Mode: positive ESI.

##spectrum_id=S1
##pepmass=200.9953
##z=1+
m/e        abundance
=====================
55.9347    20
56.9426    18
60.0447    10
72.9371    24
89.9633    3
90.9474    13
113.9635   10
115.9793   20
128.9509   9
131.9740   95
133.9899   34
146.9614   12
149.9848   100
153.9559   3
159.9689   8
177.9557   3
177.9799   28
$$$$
Likely inorganic or metal-containing ion. Elutes at 0.2 min. Collision energy 40.

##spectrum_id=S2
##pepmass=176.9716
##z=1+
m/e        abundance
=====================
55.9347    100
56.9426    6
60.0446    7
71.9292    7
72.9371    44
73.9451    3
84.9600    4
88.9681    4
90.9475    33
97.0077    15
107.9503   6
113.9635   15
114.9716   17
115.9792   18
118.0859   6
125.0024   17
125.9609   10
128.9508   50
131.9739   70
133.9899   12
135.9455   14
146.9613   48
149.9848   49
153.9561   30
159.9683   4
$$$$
Likely inorganic or metal-containing ion. Elutes at 0.2 min. Collision energy 40.

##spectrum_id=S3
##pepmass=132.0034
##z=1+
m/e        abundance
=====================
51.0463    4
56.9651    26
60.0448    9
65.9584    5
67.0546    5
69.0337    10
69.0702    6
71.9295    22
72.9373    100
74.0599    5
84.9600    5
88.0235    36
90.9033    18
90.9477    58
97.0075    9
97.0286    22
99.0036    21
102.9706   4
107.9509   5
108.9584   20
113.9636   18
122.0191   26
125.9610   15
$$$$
Likely inorganic or metal-containing ion. The spectrum may be mixed. Elutes at 0.2 min. Collision energy 40.

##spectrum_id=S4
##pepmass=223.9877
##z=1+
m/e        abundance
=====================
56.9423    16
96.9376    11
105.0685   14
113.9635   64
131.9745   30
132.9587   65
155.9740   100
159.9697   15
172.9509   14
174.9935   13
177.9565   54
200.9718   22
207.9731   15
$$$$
Likely inorganic or metal-containing ion. Elutes at 0.2 min. Collision energy 40.

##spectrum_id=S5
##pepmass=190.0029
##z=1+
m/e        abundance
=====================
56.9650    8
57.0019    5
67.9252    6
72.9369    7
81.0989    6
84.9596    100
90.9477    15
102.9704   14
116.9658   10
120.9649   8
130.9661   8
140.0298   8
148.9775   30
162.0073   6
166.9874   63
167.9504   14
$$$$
Likely inorganic or metal-containing ion. Elutes at 0.2 min. Collision energy 40.

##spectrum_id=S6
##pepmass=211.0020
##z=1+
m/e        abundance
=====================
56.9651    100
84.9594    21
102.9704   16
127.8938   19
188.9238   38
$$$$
Likely inorganic or metal-containing ion. Elutes at 0.2 min. Collision energy 40.

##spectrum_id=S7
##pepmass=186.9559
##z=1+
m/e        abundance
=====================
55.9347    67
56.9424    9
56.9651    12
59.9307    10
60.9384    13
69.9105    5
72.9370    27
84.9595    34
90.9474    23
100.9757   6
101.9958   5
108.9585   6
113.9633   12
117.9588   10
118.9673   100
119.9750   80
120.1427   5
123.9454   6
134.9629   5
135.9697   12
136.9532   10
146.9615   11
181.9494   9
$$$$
Likely inorganic or metal-containing ion. The spectrum may be mixed. Elutes at 0.2 min. Collision energy 40.

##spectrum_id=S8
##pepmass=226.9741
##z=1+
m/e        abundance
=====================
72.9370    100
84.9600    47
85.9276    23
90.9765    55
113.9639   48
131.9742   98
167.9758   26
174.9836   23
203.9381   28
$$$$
Likely inorganic or metal-containing ion. The spectrum may be mixed. Elutes at 0.2 min. Collision energy 40.

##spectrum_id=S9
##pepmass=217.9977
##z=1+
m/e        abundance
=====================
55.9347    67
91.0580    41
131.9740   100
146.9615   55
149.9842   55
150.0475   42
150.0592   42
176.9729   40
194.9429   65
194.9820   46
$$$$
Likely inorganic or metal-containing ion. Elutes at 0.2 min. Collision energy 40.

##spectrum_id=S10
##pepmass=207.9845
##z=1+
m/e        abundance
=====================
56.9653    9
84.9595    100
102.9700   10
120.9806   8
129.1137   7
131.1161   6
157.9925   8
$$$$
Likely inorganic or metal-containing ion. The spectrum may be mixed. Elutes at 0.2 min. Collision energy 40.

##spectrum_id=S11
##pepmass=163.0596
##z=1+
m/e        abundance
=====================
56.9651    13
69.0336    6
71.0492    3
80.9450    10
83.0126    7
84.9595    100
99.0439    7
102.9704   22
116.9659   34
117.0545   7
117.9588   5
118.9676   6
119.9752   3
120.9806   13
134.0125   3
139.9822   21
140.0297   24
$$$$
Tentative composition C6H11O5+. Much of the strong signal is not assigned to this ion. The spectrum may be mixed. Elutes at 0.2 min. Collision energy 40.

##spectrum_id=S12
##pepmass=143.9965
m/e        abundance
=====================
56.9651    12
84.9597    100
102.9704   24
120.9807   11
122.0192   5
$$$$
Reads as calcium adduct ion (CaC4H5N2Na+). Elutes at 0.2 min. Collision energy 40.

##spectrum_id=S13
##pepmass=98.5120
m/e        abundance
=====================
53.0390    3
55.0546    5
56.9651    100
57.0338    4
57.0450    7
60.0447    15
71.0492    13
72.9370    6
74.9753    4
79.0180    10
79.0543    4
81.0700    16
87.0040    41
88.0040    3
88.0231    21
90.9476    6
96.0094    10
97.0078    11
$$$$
Unassigned. The spectrum may be mixed. Elutes at 0.2 min. Collision energy 40.

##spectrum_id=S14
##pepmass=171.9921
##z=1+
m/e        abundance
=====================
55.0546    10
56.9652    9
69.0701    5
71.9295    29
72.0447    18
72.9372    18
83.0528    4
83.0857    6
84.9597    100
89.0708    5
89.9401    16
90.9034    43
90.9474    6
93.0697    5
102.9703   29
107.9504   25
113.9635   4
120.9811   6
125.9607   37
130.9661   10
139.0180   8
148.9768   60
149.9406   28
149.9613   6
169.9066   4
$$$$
Likely inorganic or metal-containing ion. Elutes at 0.3 min. Collision energy 40.

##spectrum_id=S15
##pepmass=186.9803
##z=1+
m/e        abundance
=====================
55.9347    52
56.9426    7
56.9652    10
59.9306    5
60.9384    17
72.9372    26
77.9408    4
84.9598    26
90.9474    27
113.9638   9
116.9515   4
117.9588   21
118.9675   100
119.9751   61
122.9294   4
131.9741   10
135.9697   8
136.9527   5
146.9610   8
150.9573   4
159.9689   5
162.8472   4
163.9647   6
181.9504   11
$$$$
Likely inorganic or metal-containing ion. The spectrum may be mixed. Elutes at 0.3 min. Collision energy 40.

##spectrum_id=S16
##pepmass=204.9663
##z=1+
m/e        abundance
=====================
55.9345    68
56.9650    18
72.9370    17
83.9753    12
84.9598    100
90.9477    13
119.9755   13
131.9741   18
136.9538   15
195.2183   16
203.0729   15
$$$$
Likely inorganic or metal-containing ion. Elutes at 0.3 min. Collision energy 40.

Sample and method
Organism or sample type: Canis lupus familiaris
Instrument: Thermo Q Exactive Orbitrap
Run details: material: serum; chromatography: Reversed phase; ACE Excel 2 C18-PFP (100 x 2.1mm, 2um)
Study: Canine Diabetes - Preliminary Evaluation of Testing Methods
